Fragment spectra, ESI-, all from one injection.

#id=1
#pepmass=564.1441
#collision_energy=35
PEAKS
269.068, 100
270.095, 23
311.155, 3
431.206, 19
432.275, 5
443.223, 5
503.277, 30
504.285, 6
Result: Candidate ion formulas, none certain: C18H35N3O11PS2-, score 0.19. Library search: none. Eluted at 77.1 min.

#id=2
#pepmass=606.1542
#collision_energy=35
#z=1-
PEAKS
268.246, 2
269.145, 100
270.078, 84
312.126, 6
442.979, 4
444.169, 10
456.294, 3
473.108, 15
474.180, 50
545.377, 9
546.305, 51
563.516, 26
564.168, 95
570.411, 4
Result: Ion formula probably C28H29O15-. What was isolated is the M+1 isotope of that ion. Eluted at 77.9 min.

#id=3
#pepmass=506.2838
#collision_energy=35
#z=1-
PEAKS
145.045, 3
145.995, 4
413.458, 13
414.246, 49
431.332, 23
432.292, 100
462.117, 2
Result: Ion formula probably C28H41O8-. What was isolated is the M+1 isotope of that ion. Eluted at 77.9 min.

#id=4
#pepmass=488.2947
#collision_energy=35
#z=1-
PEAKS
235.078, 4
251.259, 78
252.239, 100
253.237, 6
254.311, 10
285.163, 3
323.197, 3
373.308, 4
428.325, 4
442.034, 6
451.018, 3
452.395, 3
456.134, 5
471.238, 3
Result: Ion formula probably C25H43O9-. What was isolated is the M+1 isotope of that ion. Eluted at 78.0 min.

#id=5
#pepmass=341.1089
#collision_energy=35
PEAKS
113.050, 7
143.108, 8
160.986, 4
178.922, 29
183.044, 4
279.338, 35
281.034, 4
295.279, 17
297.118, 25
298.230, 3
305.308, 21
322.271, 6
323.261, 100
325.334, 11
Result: Neutral losses: CO2 to 297.118. Formula: undetermined. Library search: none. Eluted at 78.1 min.

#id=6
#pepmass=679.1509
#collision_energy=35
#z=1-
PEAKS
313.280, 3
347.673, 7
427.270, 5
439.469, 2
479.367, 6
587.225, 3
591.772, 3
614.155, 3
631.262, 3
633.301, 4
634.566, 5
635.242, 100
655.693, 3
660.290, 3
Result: Ion formula probably C30H31O18-. Much of the strong signal is not assigned to this ion. Eluted at 79.0 min.

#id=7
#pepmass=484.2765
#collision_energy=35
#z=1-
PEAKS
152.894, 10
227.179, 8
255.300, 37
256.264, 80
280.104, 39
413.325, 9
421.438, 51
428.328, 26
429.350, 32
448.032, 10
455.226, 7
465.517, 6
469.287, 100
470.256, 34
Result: Ion formula probably C22H44O9P-. What was isolated is the M+1 isotope of that ion. Eluted at 79.1 min.

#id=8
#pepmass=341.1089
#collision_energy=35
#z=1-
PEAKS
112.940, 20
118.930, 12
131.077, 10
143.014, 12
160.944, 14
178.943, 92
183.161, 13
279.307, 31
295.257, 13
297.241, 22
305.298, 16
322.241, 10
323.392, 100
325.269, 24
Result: Ion formula probably C12H21O11-. Much of the strong signal is not assigned to this ion. Eluted at 79.2 min.

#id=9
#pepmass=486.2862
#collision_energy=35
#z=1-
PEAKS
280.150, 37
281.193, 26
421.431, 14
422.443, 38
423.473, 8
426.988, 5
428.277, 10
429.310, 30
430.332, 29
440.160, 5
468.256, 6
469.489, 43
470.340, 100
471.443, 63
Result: Ion formula probably C29H42O4P-. What was isolated is the M+1 isotope of that ion. Eluted at 79.9 min.

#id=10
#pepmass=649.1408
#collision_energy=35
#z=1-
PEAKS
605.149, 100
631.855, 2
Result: Neutral losses: CO2 to 605.149. Candidate ion formulas, none certain: C21H35N2O17P2-, score 0.25. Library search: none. Eluted at 79.9 min.

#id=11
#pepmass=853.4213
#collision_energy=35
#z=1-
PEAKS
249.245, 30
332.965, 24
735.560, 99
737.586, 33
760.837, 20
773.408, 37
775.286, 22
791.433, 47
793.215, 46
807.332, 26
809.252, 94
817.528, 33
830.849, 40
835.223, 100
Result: Ion formula probably C43H65O17-. Much of the strong signal is not assigned to this ion. Eluted at 82.1 min.

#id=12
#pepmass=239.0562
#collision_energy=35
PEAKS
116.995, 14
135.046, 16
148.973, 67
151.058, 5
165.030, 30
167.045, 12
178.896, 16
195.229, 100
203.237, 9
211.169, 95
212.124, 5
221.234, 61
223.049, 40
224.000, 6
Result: Ion formula probably C11H11O6-. Much of the strong signal is not assigned to this ion. The spectrum may be mixed. Eluted at 82.5 min.

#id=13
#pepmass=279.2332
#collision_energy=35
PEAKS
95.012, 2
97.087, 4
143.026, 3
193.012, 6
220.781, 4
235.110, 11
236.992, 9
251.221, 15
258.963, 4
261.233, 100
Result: Ion formula probably C18H31O2-. This scan alone may not settle the call. Much of the strong signal is not assigned to this ion. Eluted at 86.2 min.

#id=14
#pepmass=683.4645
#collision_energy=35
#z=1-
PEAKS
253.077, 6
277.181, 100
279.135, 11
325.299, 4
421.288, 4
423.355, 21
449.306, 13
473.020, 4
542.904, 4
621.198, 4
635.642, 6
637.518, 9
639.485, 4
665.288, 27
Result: Candidate ion formulas, none certain: C40H63N2O7-, score 0.17. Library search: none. Eluted at 87.6 min.

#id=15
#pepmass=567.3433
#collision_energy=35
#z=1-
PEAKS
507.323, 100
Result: Neutral losses: C2H4O2 to 507.323. Candidate ion formulas, none certain: C33H47N2O6-, score 0.49. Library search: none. Eluted at 88.1 min.

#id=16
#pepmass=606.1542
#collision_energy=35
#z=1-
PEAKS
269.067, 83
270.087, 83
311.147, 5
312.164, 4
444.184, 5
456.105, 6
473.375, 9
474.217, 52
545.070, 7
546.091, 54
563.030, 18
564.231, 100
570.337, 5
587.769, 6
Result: Ion formula probably C28H29O15-. What was isolated is the M+1 isotope of that ion. Eluted at 89.9 min.

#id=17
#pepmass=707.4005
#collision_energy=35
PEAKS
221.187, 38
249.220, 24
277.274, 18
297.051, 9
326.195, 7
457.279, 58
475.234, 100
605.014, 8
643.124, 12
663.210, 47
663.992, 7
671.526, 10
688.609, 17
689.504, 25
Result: Ion formula probably C38H59O12-. Eluted at 90.0 min.

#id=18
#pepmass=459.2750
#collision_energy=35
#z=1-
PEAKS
145.065, 100 = C10H9O-
163.126, 3
191.144, 4 = C13H19O-
205.157, 6
213.159, 5
313.285, 4
369.157, 4
383.352, 5
399.288, 5
413.140, 6
415.262, 13
441.161, 20
442.176, 3
443.470, 4
Result: Ion formula probably C27H39O6-. Confidence 0.66. Eluted at 90.1 min.

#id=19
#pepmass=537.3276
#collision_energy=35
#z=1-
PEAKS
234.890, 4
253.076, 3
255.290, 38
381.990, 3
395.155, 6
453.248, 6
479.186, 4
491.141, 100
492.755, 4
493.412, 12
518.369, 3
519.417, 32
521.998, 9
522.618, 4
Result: Ion formula probably C26H49O11-. Much of the strong signal is not assigned to this ion. Eluted at 90.2 min.

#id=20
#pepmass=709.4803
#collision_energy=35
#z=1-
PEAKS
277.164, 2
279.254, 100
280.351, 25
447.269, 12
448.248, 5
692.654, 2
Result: Ion formula probably C40H70O8P-. This scan alone may not settle the call. Much of the strong signal is not assigned to this ion. Eluted at 90.7 min.

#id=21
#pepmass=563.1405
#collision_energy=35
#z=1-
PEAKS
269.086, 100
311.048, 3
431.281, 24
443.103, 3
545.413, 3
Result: Ion formula probably C26H27O14-. Eluted at 90.8 min.

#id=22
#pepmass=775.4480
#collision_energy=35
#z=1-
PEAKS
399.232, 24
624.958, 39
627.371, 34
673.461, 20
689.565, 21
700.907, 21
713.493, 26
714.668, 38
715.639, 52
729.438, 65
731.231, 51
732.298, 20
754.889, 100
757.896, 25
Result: Ion formula probably C39H67O15-. Much of the strong signal is not assigned to this ion. Eluted at 90.8 min.

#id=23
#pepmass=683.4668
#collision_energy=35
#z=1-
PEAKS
251.225, 4
255.193, 29
277.217, 100 = C18H29O2-
279.136, 16 = C12H24O5P-
325.849, 4
423.040, 7
445.315, 4
449.537, 6
615.043, 6
623.345, 12
637.226, 8
642.348, 4
663.048, 5
665.615, 8
Result: A weak lead: PA 35:3, C38H69O8P, [M-H]-. Confidence 0.68. Eluted at 92.5 min.

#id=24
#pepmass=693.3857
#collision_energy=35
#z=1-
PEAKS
207.131, 11
225.238, 8
249.310, 11
253.067, 39
443.155, 52 = C20H27O11-
461.255, 100 = C26H37O7-
612.475, 10
631.324, 9
633.268, 8
635.286, 8
648.567, 8
649.771, 12
665.602, 10
675.225, 59
Result: Ion formula probably C37H57O12-. Confidence 0.54. Eluted at 93.9 min.

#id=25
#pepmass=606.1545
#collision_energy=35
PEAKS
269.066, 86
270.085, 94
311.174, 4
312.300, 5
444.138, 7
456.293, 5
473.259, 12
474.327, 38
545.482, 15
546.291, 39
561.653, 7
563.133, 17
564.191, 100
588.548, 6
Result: Ion formula probably C28H29O15-. What was isolated is the M+1 isotope of that ion. Eluted at 94.3 min.

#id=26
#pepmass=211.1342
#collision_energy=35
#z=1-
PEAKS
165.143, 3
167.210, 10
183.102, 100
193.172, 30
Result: Ion formula probably C12H19O3-. Eluted at 95.4 min.

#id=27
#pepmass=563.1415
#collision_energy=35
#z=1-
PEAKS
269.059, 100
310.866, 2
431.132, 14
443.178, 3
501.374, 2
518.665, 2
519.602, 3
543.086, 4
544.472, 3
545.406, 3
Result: Candidate ion formulas, none certain: C18H33N2O14P2-, score 0.09. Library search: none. Eluted at 95.7 min.

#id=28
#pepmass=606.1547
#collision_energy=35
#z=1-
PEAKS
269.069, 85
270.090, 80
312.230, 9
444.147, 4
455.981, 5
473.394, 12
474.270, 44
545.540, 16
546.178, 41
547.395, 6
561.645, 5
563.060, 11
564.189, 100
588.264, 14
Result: Ion formula probably C28H29O15-. What was isolated is the M+1 isotope of that ion. Eluted at 95.8 min.

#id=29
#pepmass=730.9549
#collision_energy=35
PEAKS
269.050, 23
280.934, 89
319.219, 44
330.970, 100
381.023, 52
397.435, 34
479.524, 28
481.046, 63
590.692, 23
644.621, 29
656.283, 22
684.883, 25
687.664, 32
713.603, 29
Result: Candidate ion formulas, none certain: C21H17O25P2-, score 0.26. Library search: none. Eluted at 95.9 min.

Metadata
Listed for the study as a whole: Petroselinum crispum, blank sample
MS platform: LTQ-FT (Thermo Fisher Scientific)
Run details: tissue: shoot; organism: Petroselinum crispum; cultivar: Paramount
Dataset: LC-MS analysis of parsley
